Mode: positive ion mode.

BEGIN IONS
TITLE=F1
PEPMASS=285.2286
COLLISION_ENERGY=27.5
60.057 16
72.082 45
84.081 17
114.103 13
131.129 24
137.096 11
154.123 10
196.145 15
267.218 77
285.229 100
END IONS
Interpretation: Ion C14H29N4O2+, likely [M+H]+ of C14H28N4O2; structure open. Confidence 0.81.
Peak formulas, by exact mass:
  m/z 72.082 C4H10N+
  m/z 84.081 C5H10N+
  m/z 114.103 C5H12N3+ (C9H17NO2 lost)
  m/z 131.129 C5H15N4+ (C9H14O2 lost)
  m/z 137.096 C9H13O+ (C5H16N4O lost)
  m/z 154.123 C9H16NO+ (C5H13N3O lost)
  m/z 196.145 C10H18N3O+ (C4H11NO lost)
  m/z 267.218 C14H27N4O+ (H2O lost)
  m/z 285.229 C14H29N4O2+ precursor

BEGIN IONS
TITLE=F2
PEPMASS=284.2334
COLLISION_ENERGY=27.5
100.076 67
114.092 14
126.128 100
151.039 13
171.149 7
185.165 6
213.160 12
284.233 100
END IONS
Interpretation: Tentative formulas, best first: C15H30N3O2+, score 0.81. If right, neutral C15H29N3O2, [M+H]+. Assuming C15H30N3O2+: assigned ions: 213.160 C11H21N2O2+, 185.165 C10H21N2O+, 171.149 C9H19N2O+, 126.128 C8H16N+, 114.092 C6H12NO+, 100.076 C5H10NO+.

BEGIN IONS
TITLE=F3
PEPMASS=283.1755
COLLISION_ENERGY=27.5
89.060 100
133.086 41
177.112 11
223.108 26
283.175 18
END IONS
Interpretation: [M+H]+ of C12H26O7, probably Hexaethylene glycol, OCCOCCOCCOCCOCCOCCO. Class: Organooxygen compounds. Confidence 0.81.
Chance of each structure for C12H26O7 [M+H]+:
  Hexaethylene glycol, OCCOCCOCCOCCOCCOCCO 0.81
  other 0.19
Peak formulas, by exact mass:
  m/z 89.060 C4H9O2+ (C8H18O5 lost)
  m/z 133.086 C6H13O3+ (C6H14O4 lost)
  m/z 177.112 C8H17O4+ (C4H10O3 lost)
  m/z 283.175 C12H27O7+ precursor

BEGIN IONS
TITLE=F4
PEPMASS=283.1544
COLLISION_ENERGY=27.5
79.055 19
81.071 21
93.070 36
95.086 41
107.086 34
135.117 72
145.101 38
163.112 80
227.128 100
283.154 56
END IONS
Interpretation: Ion C15H23O5+, likely [M+H]+ of C15H22O5; structure open. Confidence 0.81.
Peak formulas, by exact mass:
  m/z 79.055 C6H7+
  m/z 81.071 C6H9+
  m/z 93.070 C7H9+ (C8H14O5 lost)
  m/z 95.086 C7H11+ (C8H12O5 lost)
  m/z 107.086 C8H11+ (C7H12O5 lost)
  m/z 135.117 C10H15+ (C5H8O5 lost)
  m/z 145.101 C11H13+ (C4H10O5 lost)
  m/z 163.112 C11H15O+ (C4H8O4 lost)
  m/z 227.128 C12H19O4+ (C3H4O lost)
  m/z 283.154 C15H23O5+ precursor

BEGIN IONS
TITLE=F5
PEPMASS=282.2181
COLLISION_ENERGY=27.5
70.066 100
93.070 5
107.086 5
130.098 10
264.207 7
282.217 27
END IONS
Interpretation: Ion C15H28N3O2+, likely [M+H]+ of C15H27N3O2; structure open. Confidence 0.73.
Chance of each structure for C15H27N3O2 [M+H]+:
  C=CCCCCCCCC(=O)NC(=N)NC(=O)CCC (in silico) 0.09
  C=C1CN(C)C(N)=NC(=O)CCCCCCCCCO1 0.04
  C=CCCCCCCCC(=O)NNC(=O)C1CCCN1 (in silico) 0.03
  other 0.84
Peak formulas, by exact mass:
  m/z 70.066 C4H8N+
  m/z 93.070 C7H9+ (C8H19N3O2 lost)
  m/z 107.086 C8H11+ (C7H17N3O2 lost)
  m/z 130.098 C5H12N3O+ (C10H16O lost)
  m/z 264.207 C15H26N3O+ (H2O lost)
  m/z 282.217 C15H28N3O2+ precursor

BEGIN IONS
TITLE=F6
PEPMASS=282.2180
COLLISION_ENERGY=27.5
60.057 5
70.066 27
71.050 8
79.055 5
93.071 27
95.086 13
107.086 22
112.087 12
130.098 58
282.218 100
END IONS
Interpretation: Ion C15H28N3O2+, likely [M+H]+ of C15H27N3O2; structure open. Confidence 0.84.
Peak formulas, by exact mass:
  m/z 70.066 C4H8N+
  m/z 71.050 C4H7O+
  m/z 79.055 C6H7+
  m/z 93.071 C7H9+ (C8H19N3O2 lost)
  m/z 95.086 C7H11+ (C8H17N3O2 lost)
  m/z 107.086 C8H11+ (C7H17N3O2 lost)
  m/z 112.087 C5H10N3+ (C10H18O2 lost)
  m/z 130.098 C5H12N3O+ (C10H16O lost)
  m/z 282.218 C15H28N3O2+ precursor

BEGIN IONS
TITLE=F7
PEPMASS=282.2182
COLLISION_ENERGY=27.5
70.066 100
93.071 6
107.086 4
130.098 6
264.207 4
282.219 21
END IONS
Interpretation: Ion C15H28N3O2+, likely [M+H]+ of C15H27N3O2; structure open. Confidence 0.73.
Chance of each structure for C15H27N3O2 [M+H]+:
  C=CCCCCCCCC(=O)NC(=N)NC(=O)CCC (in silico) 0.09
  C=C1CN(C)C(N)=NC(=O)CCCCCCCCCO1 0.04
  C=CCCCCCCCC(=O)NNC(=O)C1CCCN1 (in silico) 0.03
  other 0.84
Peak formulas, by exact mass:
  m/z 70.066 C4H8N+
  m/z 93.071 C7H9+ (C8H19N3O2 lost)
  m/z 107.086 C8H11+ (C7H17N3O2 lost)
  m/z 130.098 C5H12N3O+ (C10H16O lost)
  m/z 264.207 C15H26N3O+ (H2O lost)
  m/z 282.219 C15H28N3O2+ precursor

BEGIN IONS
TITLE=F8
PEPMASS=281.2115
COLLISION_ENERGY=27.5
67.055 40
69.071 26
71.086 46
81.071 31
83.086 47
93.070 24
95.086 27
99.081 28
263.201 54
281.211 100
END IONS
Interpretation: Ion C17H29O3+, likely [M+H]+ of C17H28O3; structure open. Confidence 0.88.
Chance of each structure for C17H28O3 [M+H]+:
  5-Pentyl-2-furanoctanoic acid, CCCCCc1ccc(CCCCCCCC(=O)O)o1 0.34
  other 0.66
Peak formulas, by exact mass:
  m/z 67.055 C5H7+
  m/z 69.071 C5H9+
  m/z 71.086 C5H11+
  m/z 81.071 C6H9+
  m/z 83.086 C6H11+ (C11H18O3 lost)
  m/z 93.070 C7H9+ (C10H20O3 lost)
  m/z 95.086 C7H11+ (C10H18O3 lost)
  m/z 99.081 C6H11O+ (C11H18O2 lost)
  m/z 263.201 C17H27O2+ (H2O lost)
  m/z 281.211 C17H29O3+ precursor

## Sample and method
Study organism: Selaginella moellendorffii
Instrument: Q Exactive
Project: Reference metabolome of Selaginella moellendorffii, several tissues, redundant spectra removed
